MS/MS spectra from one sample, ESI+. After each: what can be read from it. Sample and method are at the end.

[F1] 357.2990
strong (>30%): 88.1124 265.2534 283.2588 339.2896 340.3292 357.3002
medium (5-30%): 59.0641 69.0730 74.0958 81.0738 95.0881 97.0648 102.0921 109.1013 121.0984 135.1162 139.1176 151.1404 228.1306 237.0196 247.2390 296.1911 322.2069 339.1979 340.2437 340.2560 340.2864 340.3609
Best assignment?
Likely formula C21H40O4 ([M+H]+, ion C21H41O4+). Elutes at 2.9 min.

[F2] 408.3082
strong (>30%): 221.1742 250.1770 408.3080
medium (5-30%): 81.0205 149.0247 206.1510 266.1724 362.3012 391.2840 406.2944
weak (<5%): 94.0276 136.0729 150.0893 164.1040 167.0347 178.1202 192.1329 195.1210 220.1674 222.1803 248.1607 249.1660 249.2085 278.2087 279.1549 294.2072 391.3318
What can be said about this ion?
Mass differences fit NH3 to 391.2840. Formula candidates: C22H43NNaO4+, score 0.09. Elutes at 2.9 min.

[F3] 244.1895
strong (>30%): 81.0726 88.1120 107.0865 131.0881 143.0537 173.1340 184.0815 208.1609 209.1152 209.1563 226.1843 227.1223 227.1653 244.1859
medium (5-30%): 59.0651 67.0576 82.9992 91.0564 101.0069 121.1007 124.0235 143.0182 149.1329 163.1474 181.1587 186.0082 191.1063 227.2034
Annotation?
By mass alone: 88.1120 C5H14N+. Elutes at 3.0 min.

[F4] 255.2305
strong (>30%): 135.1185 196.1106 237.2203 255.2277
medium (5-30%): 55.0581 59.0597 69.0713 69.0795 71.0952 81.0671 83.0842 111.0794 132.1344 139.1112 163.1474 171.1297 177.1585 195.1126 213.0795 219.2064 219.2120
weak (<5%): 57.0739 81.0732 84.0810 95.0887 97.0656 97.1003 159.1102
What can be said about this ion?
Mass differences fit H2O to 237.2203. By mass alone: 97.1003 C7H13+. Elutes at 3.0 min.

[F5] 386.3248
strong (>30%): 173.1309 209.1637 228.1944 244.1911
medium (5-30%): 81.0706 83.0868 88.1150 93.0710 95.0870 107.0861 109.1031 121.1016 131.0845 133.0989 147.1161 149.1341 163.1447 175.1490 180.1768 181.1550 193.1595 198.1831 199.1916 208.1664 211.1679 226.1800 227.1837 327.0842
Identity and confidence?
Ion formula probably C22H44NO4+. A better scan would help confirm this. Elutes at 3.0 min.

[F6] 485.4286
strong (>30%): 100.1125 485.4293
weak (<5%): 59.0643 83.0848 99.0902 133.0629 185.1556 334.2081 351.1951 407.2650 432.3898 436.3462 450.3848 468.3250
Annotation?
By mass alone: 100.1125 C6H14N+. Formula candidates: C28H57N2O4+, score 0.18. Elutes at 3.0 min.

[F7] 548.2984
strong (>30%): 119.0860 [C9H11+] 531.2736 [C33H39O6+ (loss of NH3)]
medium (5-30%): 133.0653 [C9H9O+] 263.1273 [C15H19O4+] 397.2022 [C24H29O5+] 411.1786 [C24H27O6+] 548.2994 [C33H42NO6+ (precursor)]
weak (<5%): 235.1468 307.1159
Best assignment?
Likely formula C33H38O6 ([M+NH4]+, ion C33H42NO6+). (p = 0.90). Elutes at 3.0 min.

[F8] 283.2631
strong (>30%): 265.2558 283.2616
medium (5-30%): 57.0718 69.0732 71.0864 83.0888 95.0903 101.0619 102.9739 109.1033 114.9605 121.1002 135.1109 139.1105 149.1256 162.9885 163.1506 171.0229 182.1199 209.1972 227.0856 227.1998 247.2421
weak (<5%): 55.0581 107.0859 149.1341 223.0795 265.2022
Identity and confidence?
Composition C18H35O2+; not identified further. Elutes at 3.0 min.

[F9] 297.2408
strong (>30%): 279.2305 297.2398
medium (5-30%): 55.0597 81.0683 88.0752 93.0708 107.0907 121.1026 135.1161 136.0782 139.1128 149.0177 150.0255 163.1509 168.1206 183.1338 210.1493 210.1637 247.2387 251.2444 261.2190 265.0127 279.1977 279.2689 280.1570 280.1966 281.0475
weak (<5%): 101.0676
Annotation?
Mass differences fit H2O to 279.2305. By mass alone: 135.1161 C10H15+, 93.0708 C7H9+, 88.0752 C4H10NO+. Elutes at 3.0 min.

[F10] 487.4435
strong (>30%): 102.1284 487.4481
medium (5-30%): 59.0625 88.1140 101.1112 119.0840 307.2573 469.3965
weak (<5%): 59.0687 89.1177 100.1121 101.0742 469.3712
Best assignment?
By mass alone: 102.1284 C6H16N+, 100.1121 C6H14N+. Elutes at 3.0 min.

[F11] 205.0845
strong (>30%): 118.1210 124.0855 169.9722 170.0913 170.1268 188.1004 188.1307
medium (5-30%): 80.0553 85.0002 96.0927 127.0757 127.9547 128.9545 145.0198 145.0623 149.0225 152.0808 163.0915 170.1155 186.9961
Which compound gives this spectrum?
Ion formula probably C12H13O3+. This spectrum alone may not be enough to confirm it. Elutes at 3.1 min.

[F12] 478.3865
strong (>30%): 88.1131 [C5H14N+] 478.3868 [C29H52NO4+ (precursor)]
medium (5-30%): 461.3649 [C29H49O4+ (loss of NH3)]
weak (<5%): 59.0644 88.0777 102.1275 167.0655 251.1751 281.0527 309.2047 [C18H29O4+] 357.3031 397.3537 401.3342 418.2638 418.3458 419.2242 419.3156 [C26H43O4+ (loss of C3H9N)] 428.3473 437.3088 442.2161 443.3399 443.3672 460.3940 461.2924 461.4110 461.4312
Which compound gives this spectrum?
Ion formula probably C29H52NO4+. A better scan would help confirm this. (p = 0.69). Elutes at 3.1 min.

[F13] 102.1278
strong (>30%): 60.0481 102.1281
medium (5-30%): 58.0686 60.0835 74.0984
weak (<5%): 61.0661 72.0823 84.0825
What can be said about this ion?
Ion formula probably C6H16N+. Elutes at 3.1 min.

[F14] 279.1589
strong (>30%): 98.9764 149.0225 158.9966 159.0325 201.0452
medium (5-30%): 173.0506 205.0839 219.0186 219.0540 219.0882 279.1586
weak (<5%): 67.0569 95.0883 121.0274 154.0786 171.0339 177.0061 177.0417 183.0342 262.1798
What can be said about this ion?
Likely calcium adduct ion: CaC10H27N2O4+. (p = 0.73). Elutes at 3.1 min.

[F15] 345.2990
strong (>30%): 327.2893 [C20H39O3+ (loss of H2O)] 345.2974 [C20H41O4+ (precursor)]
medium (5-30%): 57.0745 95.0862 [C7H11+] 253.2532 [C17H33O+ (loss of C3H8O3)] 271.2616 328.0786
weak (<5%): 67.0564 69.0716 71.0882 81.0695 83.0869 85.1022 97.1025 109.1011 [C8H13+] 123.1182 151.1513 235.2472
What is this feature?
Ion formula probably C20H41O4+. A better scan would help confirm this. (p = 0.70). Elutes at 3.1 min.

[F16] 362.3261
strong (>30%): 327.2892 [C20H39O3+ (loss of H2O + NH3)] 345.3001 [C20H41O4+ (loss of NH3)]
medium (5-30%): 253.2523 [C17H33O+] 271.2626 [C17H35O2+ (loss of C3H9NO2)] 362.3247 [C20H44NO4+ (precursor)]
weak (<5%): 57.0730 71.0877 81.0721 85.1028 95.0864 109.1019 123.1168 235.2416
What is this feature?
Likely the lipid MG 17:0 (C20H40O4, [M+NH4]+). (p = 0.83). Elutes at 3.1 min.

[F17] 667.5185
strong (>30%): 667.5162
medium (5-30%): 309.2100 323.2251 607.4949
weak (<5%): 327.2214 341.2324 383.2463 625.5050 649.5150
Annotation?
Formula candidates: C36H77O6P2+, score 0.26. Elutes at 3.2 min.

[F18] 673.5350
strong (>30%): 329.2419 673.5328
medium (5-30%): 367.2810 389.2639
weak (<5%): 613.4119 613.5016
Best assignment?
Formula candidates: C37H73N2O8+, score 0.22. Elutes at 3.2 min.

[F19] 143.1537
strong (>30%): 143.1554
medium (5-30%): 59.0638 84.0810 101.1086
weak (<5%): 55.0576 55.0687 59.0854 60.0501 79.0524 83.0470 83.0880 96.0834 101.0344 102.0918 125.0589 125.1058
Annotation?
Ion formula probably C8H19N2+. This spectrum alone may not be enough to confirm it. Elutes at 3.2 min.

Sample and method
Study design: Glioblastoma stem-like cells (GSC 8-11) were transduced with lentiviral shRNA against ACADM (two hairpins) or a scrambled control to see how lipid levels change when ACADM is knocked down. Each sample was split into four replicates for lipidomics.
Run type: pooled QC
Title: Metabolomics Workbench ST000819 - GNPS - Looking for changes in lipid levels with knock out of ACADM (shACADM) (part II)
